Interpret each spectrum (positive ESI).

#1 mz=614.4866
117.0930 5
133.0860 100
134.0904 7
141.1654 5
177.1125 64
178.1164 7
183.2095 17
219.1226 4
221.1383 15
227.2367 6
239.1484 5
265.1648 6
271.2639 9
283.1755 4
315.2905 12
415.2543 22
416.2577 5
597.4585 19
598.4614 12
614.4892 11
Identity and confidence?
Tentatively CCCCCCCCCCCCCOCCOCCOCCOCCOCCOCCOCCOCCOCCO or a related isomer (C31H64O10, [M+NH4]+). Class: Organooxygen compounds. Elutes at 9.1 min.
Possible structures for C31H64O10 [M+NH4]+ (probability): CCCCCCCCCCCCCOCCOCCOCCOCCOCCOCCOCCOCCOCCO: 0.37 | CC(C)CCCCCCCCCCOCCOCCOCCOCCOCCOCCOCCOCCOCCO: 0.06 | CCCCCCCCCCC(C)COCCOCCOCCOCCOCCOCCOCCOCCOCCO: 0.04 | none of these: 0.53

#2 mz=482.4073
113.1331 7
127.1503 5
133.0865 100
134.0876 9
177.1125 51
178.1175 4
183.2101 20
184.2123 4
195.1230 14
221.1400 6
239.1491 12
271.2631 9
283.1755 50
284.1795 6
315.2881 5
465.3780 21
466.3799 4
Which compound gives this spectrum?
Assigned ions: 465.3780 C25H53O7+, 283.1755 C12H27O7+, 239.1491 C10H23O6+, 195.1230 C8H19O5+, 183.2101 C13H27+, 113.1331 C8H17+. Ion C25H56NO7+, likely [M+NH4]+ of C25H52O7; structure open. Elutes at 9.2 min.
Possible structures for C25H52O7 [M+NH4]+ (probability): CCCCCCCCCCCCCOCCOCCOCCOCCOCCOCCO: 0.24 | CCCCCCCCCCCC(C)OCCOCCOCCOCCOCCOCCO (in silico): 0.08 | none of these: 0.68

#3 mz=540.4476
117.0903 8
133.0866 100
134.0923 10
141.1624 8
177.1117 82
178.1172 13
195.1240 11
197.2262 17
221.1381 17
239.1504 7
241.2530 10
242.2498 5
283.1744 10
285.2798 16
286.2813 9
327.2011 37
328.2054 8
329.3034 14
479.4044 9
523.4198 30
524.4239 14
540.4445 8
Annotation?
Ion C28H62NO8+, likely [M+NH4]+ of C28H58O8; structure open. Class: Organooxygen compounds. This scan alone may not settle the call. Elutes at 9.6 min.
Possible structures for C28H58O8 [M+NH4]+ (probability): CCCCCCCCCCCCCCOCCOCCOCCOCCOCCOCCOCCO: 0.36 | none of these: 0.64

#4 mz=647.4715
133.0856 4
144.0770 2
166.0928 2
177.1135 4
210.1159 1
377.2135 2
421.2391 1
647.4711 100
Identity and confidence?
Ion C33H68NaO10+, likely [M+Na]+ of C33H68O10; structure open. Elutes at 9.9 min.
Possible structures for C33H68O10 [M+Na]+ (probability): CCCCCCCCCCCCCCCOCCOCCOCCOCCOCCOCCOCCOCCOCCO: 0.39 | CCCCCCCCCCCCCOCCOCCOCCOCCOCCOCCOCCOCCOCCOCC: 0.12 | CCCCCCCCCCCCOCC(C)OCC(C)OCC(C)OCCOCCOCCOCCOCCOCCO: 0.05 | none of these: 0.44

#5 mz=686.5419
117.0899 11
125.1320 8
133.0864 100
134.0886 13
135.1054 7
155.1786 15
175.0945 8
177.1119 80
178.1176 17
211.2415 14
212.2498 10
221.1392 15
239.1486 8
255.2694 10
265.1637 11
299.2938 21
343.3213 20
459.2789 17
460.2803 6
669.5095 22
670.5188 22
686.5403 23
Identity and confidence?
Ion C35H76NO11+, likely [M+NH4]+ of C35H72O11; structure open. This scan alone may not settle the call. Elutes at 10.0 min.
Possible structures for C35H72O11 [M+NH4]+ (probability): CCCCCCCCCCCCCCCOCCOCCOCCOCCOCCOCCOCCOCCOCCOCCO: 0.33 | none of these: 0.67

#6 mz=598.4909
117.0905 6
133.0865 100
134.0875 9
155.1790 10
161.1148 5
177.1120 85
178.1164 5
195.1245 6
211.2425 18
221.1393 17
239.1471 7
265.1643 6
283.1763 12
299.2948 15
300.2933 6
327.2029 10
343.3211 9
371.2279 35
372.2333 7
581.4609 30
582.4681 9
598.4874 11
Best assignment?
Assigned ions: 581.4609 C31H65O9+, 371.2279 C16H35O9+, 211.2425 C15H31+. Tentatively CCCCCCCCCCCCCCCOCCOCCOCCOCCOCCOCCOCCOCCO or a related isomer (C31H64O9, [M+NH4]+). Class: Organooxygen compounds. Elutes at 10.0 min.
Possible structures for C31H64O9 [M+NH4]+ (probability): CCCCCCCCCCCCCCCOCCOCCOCCOCCOCCOCCOCCOCCO: 0.41 | none of these: 0.59

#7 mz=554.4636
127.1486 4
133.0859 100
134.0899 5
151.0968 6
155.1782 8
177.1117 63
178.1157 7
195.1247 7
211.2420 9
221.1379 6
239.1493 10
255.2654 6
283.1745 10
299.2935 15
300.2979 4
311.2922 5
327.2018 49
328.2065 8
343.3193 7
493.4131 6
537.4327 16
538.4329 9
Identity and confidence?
Fragments: 537.4327 C29H61O8+, 327.2018 C14H31O8+. Tentatively CCCCCCCCCCCCCCCOCCOCCOCCOCCOCCOCCOCCO or a related isomer (C29H60O8, [M+NH4]+). Class: Organooxygen compounds. Elutes at 10.1 min.
Possible structures for C29H60O8 [M+NH4]+ (probability): CCCCCCCCCCCCCCCOCCOCCOCCOCCOCCOCCOCCO: 0.54 | none of these: 0.46

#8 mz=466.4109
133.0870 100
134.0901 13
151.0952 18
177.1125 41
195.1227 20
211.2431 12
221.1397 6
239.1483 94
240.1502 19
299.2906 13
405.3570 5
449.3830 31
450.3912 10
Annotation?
Peaks explained: 449.3830 C25H53O6+, 405.3570 C23H49O5+, 239.1483 C10H23O6+, 211.2431 C15H31+, 195.1227 C8H19O5+, 151.0952 C6H15O4+. Tentatively CCCCCCCCCCCCCCCOCCOCCOCCOCCOCCO or a related isomer (C25H52O6, [M+NH4]+). Class: Organooxygen compounds. Elutes at 10.1 min.
Possible structures for C25H52O6 [M+NH4]+ (probability): CCCCCCCCCCCCCCCOCCOCCOCCOCCOCCO: 0.54 | none of these: 0.46

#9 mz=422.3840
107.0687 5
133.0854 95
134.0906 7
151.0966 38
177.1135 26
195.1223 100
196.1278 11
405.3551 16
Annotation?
[M+NH4]+ of C23H48O5; probably 2-[2-[2-(2-pentadecoxyethoxy)ethoxy]ethoxy]ethanol, CCCCCCCCCCCCCCCOCCOCCOCCOCCO or a near isomer. Class: Organooxygen compounds. Elutes at 10.2 min.
Possible structures for C23H48O5 [M+NH4]+ (probability): 2-[2-[2-(2-pentadecoxyethoxy)ethoxy]ethoxy]ethanol, CCCCCCCCCCCCCCCOCCOCCOCCOCCO: 0.70 | none of these: 0.30

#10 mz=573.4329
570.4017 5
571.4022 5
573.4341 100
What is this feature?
The ion is C30H62NaO8+. This ion alone may not settle the call. Elutes at 10.2 min.

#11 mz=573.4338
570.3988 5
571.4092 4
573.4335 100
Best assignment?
The ion is C30H62NaO8+. This ion alone may not settle the call. Elutes at 10.2 min.

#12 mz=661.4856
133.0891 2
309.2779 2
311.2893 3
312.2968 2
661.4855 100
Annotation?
The ion is C34H70NaO10+. This ion alone may not settle the call. Elutes at 10.4 min.

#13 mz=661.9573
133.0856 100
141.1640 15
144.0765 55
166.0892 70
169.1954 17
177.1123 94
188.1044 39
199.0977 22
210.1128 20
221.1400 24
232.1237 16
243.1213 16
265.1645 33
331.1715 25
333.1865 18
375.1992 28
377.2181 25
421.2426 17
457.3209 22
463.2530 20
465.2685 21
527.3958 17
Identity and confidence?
Low-mass fragments fit 169.1954 C12H25+, 141.1640 C10H21+. Elutes at 10.8 min.

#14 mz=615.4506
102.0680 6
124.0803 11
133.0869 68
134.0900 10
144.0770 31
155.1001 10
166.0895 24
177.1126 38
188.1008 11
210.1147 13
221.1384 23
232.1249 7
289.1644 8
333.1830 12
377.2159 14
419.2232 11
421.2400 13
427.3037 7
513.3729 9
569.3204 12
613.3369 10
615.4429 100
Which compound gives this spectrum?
Ion C32H64NaO9+, likely [M+Na]+ of C32H64O9; structure open. Class: Fatty Acyls. This ion alone may not settle the call. Elutes at 10.9 min.

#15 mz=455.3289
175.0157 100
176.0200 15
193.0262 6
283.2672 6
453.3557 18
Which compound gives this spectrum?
Best ion formula, uncertain: C26H48O4P+. Elutes at 11.6 min.
Possible structures for C26H47O4P [M+H]+ (probability): bis(8-methylnonyl) phenyl phosphate, CC(C)CCCCCCCOP(=O)(OCCCCCCCC(C)C)Oc1ccccc1: 0.42 | none of these: 0.58

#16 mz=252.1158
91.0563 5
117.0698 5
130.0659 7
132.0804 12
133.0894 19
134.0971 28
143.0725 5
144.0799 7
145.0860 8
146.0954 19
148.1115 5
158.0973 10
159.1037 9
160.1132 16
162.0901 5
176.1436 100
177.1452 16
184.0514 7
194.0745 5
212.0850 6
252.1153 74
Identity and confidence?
Formula candidates: C12H18N3OS+ 0.28. Elutes at 14.2 min.

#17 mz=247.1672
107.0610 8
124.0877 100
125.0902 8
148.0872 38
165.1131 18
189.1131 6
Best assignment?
Best ion formula, uncertain: C12H19N6+. Elutes at 14.2 min.

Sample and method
Organism listed for the study: Homo sapiens
MS platform: maXis
Sample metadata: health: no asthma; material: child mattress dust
Title: Mattress Dust
